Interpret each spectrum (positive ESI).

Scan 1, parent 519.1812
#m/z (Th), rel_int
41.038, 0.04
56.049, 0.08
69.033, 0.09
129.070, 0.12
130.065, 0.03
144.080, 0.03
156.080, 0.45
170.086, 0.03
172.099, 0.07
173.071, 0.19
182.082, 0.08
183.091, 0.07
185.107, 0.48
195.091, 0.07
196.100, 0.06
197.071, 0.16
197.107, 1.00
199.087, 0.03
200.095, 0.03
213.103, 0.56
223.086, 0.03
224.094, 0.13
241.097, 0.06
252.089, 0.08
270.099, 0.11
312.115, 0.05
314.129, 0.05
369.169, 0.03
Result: Ranked ion formulas (unconfirmed): C21H31N2O13+ (97% of fragment height). Fragments with one fitting formula: 156.080 C11H10N+, 129.070 C10H9+, 56.049 C3H6N+. It comes off at 7.0 min.

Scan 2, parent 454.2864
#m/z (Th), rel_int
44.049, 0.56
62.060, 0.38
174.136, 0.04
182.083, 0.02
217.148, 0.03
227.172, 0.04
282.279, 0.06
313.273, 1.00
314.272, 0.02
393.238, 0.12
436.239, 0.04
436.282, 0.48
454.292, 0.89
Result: Fragments with one fitting formula: 62.060 C2H8NO+, 44.049 C2H6N+. It comes off at 7.0 min.

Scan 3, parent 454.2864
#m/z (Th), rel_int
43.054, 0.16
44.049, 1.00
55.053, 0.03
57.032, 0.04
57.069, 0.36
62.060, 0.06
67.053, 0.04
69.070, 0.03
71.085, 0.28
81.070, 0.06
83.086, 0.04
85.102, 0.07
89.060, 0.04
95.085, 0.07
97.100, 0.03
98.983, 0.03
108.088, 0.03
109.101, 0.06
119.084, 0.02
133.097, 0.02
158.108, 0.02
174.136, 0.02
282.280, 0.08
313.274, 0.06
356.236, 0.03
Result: Fragments with one fitting formula: 109.101 C8H13+, 95.085 C7H11+, 85.102 C6H13+, 81.070 C6H9+, 71.085 C5H11+, 62.060 C2H8NO+, 57.069 C4H9+, 44.049 C2H6N+, 43.054 C3H7+. It comes off at 7.0 min.

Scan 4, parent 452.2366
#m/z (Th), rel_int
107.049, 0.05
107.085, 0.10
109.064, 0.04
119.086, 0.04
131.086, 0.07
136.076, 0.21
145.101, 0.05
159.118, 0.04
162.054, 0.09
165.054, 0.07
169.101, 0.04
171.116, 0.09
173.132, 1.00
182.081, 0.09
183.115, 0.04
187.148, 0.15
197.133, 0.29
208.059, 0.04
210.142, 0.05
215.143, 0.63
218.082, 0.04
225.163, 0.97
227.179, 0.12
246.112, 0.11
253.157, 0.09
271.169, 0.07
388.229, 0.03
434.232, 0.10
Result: Fragments with one fitting formula: 173.132 C13H17+, 171.116 C13H15+, 136.076 C8H10NO+, 131.086 C10H11+. Often a marker: 136.076 (tyrosine immonium); isomers are possible. It comes off at 7.0 min.

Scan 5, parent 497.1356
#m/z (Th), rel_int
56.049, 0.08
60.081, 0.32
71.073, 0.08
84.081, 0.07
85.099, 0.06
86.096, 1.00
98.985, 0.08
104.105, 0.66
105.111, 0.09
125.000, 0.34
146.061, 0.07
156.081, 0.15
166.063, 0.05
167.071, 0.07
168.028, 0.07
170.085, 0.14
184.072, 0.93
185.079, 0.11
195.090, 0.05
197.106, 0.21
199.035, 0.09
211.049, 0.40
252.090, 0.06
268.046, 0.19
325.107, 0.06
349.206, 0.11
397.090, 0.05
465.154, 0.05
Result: Fragments with one fitting formula: 156.081 C11H10N+, 86.096 C5H12N+, 84.081 C5H10N+, 60.081 C3H10N+, 56.049 C3H6N+. It comes off at 7.0 min.

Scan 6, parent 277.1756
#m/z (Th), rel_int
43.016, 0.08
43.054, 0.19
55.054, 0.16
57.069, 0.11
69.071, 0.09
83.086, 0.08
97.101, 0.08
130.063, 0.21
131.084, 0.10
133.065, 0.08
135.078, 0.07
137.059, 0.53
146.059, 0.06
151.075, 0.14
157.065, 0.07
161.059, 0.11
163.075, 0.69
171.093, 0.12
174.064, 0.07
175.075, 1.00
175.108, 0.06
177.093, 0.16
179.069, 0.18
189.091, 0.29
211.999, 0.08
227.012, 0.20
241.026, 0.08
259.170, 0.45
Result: Ranked ion formulas (unconfirmed): C12H25N2O5+ (52% of fragment height). Fragments with one fitting formula: 97.101 C7H13+, 83.086 C6H11+, 69.071 C5H9+, 57.069 C4H9+, 55.054 C4H7+, 43.054 C3H7+. It comes off at 7.0 min.

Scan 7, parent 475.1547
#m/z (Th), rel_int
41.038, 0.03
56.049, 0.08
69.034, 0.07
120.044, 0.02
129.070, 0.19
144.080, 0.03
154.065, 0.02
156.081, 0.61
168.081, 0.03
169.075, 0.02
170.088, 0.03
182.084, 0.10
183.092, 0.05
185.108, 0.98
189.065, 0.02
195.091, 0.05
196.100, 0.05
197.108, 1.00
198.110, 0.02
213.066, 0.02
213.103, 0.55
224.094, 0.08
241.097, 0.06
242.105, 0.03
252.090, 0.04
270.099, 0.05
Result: Ranked ion formulas (unconfirmed): C19H27N2O12+ (95% of fragment height). Fragments with one fitting formula: 156.081 C11H10N+, 129.070 C10H9+, 69.034 C4H5O+, 56.049 C3H6N+. It comes off at 7.1 min.

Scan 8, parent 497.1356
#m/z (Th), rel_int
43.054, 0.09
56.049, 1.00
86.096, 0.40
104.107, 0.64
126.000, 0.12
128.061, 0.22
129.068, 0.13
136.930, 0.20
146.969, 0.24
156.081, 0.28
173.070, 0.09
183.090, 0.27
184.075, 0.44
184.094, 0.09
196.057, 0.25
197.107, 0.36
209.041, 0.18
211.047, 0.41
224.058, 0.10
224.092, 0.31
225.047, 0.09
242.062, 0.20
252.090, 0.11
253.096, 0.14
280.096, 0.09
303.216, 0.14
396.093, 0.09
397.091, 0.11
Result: Fragments with one fitting formula: 156.081 C11H10N+, 104.107 C5H14NO+, 86.096 C5H12N+, 56.049 C3H6N+, 43.054 C3H7+. Often a marker: 104.107 (choline); isomers are possible. It comes off at 7.1 min.

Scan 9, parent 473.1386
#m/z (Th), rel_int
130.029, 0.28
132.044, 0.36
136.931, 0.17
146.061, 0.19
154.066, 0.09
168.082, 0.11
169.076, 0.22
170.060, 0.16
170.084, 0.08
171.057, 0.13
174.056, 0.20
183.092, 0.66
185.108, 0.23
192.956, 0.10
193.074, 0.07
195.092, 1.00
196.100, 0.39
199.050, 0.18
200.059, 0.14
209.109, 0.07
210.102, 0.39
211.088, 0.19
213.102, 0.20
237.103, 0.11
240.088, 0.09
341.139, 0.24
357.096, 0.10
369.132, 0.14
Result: Fragments with one fitting formula: 154.066 C11H8N+. It comes off at 7.1 min.

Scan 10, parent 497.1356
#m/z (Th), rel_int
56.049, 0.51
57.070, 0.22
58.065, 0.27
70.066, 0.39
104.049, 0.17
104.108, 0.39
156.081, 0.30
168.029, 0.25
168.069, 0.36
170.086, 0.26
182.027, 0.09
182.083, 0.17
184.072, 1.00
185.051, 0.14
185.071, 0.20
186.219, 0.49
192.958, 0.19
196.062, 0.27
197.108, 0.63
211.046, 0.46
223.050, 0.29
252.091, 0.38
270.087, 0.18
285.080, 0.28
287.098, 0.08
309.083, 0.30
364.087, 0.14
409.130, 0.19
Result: Fragments with one fitting formula: 156.081 C11H10N+, 104.108 C5H14NO+, 104.049 C7H6N+, 70.066 C4H8N+, 58.065 C3H8N+, 57.070 C4H9+, 56.049 C3H6N+. Often a marker: 104.108 (choline), 70.066 (proline immonium); isomers are possible. It comes off at 7.1 min.

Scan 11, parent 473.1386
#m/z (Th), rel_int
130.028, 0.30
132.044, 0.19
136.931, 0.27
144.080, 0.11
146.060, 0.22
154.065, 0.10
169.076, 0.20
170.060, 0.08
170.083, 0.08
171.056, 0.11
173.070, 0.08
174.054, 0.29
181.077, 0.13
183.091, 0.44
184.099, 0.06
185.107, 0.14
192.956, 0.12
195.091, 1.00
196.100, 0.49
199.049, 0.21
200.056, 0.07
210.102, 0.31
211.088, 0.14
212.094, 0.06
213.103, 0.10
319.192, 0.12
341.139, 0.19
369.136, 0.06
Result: Fragments with one fitting formula: 144.080 C10H10N+. It comes off at 7.1 min.

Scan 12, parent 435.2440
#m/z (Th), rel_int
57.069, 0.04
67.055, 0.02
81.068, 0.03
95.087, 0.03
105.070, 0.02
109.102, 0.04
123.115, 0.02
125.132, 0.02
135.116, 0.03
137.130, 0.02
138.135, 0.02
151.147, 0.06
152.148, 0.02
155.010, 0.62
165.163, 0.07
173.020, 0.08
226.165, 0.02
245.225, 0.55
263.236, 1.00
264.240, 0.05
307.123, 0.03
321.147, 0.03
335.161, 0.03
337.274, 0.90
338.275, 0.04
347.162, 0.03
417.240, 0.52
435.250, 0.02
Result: Fragments with one fitting formula: 165.163 C12H21+, 151.147 C11H19+. It comes off at 7.1 min.

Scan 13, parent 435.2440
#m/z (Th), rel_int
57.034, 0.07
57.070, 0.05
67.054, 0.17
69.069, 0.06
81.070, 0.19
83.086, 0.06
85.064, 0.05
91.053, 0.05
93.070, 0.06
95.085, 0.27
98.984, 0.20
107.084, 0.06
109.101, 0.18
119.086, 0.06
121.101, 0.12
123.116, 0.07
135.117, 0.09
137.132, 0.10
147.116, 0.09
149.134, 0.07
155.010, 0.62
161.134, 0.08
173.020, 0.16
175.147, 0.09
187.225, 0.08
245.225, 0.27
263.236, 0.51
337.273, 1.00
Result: Fragments with one fitting formula: 147.116 C11H15+, 137.132 C10H17+, 135.117 C10H15+, 123.116 C9H15+, 121.101 C9H13+, 119.086 C9H11+, 109.101 C8H13+, 95.085 C7H11+, 93.070 C7H9+, 83.086 C6H11+, 81.070 C6H9+, 69.069 C5H9+, 67.054 C5H7+, 57.034 C3H5O+. It comes off at 7.1 min.

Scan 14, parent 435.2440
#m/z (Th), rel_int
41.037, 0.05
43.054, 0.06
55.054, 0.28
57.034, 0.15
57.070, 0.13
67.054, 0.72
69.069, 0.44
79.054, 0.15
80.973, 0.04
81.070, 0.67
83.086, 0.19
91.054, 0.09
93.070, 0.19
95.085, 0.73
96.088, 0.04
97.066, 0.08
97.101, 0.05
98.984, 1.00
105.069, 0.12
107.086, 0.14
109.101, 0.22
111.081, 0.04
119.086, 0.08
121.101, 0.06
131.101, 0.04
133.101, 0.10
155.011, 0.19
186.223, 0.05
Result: Fragments with one fitting formula: 133.101 C10H13+, 121.101 C9H13+, 119.086 C9H11+, 109.101 C8H13+, 107.086 C8H11+, 105.069 C8H9+, 97.066 C6H9O+, 95.085 C7H11+, 93.070 C7H9+, 91.054 C7H7+, 83.086 C6H11+, 81.070 C6H9+, 79.054 C6H7+, 69.069 C5H9+, 67.054 C5H7+, 57.070 C4H9+, 57.034 C3H5O+, 55.054 C4H7+, 43.054 C3H7+. It comes off at 7.1 min.

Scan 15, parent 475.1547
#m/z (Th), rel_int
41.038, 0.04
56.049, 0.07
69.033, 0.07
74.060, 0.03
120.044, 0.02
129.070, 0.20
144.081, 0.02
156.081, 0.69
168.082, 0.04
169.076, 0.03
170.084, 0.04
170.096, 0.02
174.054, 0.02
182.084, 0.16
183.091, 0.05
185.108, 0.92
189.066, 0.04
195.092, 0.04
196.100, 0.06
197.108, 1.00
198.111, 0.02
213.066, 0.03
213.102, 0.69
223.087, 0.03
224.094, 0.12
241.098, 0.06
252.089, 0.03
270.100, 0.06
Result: Ranked ion formulas (unconfirmed): C19H27N2O12+ (94% of fragment height). Fragments with one fitting formula: 156.081 C11H10N+, 129.070 C10H9+, 56.049 C3H6N+. It comes off at 7.1 min.

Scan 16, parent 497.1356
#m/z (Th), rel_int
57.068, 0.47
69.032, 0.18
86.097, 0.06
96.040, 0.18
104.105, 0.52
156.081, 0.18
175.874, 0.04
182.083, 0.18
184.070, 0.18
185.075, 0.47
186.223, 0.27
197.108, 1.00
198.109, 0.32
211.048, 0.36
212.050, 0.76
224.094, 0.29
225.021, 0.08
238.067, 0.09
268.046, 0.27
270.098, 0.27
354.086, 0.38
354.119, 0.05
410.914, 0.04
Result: Fragments with one fitting formula: 156.081 C11H10N+, 86.097 C5H12N+. It comes off at 7.1 min.

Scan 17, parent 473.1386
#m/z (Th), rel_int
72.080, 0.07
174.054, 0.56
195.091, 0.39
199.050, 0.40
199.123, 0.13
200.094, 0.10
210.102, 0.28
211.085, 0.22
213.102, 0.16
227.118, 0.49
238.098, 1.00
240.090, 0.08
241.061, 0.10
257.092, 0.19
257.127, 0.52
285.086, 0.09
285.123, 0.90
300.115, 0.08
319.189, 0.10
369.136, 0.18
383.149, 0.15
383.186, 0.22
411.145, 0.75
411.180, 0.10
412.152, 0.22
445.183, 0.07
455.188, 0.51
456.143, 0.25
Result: Fragments with one fitting formula: 72.080 C4H10N+. It comes off at 7.1 min.

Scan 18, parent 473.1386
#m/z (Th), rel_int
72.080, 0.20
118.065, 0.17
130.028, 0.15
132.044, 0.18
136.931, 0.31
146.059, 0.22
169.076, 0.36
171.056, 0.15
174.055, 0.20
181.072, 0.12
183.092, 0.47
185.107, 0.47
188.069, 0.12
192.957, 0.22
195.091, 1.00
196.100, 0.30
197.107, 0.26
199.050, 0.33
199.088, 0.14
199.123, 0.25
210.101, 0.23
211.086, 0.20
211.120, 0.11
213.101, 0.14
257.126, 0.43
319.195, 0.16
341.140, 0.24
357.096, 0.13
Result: Fragments with one fitting formula: 118.065 C8H8N+, 72.080 C4H10N+. It comes off at 7.1 min.

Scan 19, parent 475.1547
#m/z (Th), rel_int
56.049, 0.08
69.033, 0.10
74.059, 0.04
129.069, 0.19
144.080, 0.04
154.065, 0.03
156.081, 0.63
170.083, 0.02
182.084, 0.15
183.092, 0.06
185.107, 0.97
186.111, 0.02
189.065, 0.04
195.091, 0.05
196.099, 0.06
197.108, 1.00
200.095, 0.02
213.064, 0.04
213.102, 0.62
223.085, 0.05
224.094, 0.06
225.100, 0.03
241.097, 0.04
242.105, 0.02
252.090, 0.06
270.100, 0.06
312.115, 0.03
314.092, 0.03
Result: Ranked ion formulas (unconfirmed): C19H27N2O12+ (94% of fragment height). Fragments with one fitting formula: 156.081 C11H10N+, 129.069 C10H9+, 56.049 C3H6N+. It comes off at 7.1 min.

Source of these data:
Species: Penicillium atrosanguineum
Instrument: 6545 Q-TOF LC/MS
Preparation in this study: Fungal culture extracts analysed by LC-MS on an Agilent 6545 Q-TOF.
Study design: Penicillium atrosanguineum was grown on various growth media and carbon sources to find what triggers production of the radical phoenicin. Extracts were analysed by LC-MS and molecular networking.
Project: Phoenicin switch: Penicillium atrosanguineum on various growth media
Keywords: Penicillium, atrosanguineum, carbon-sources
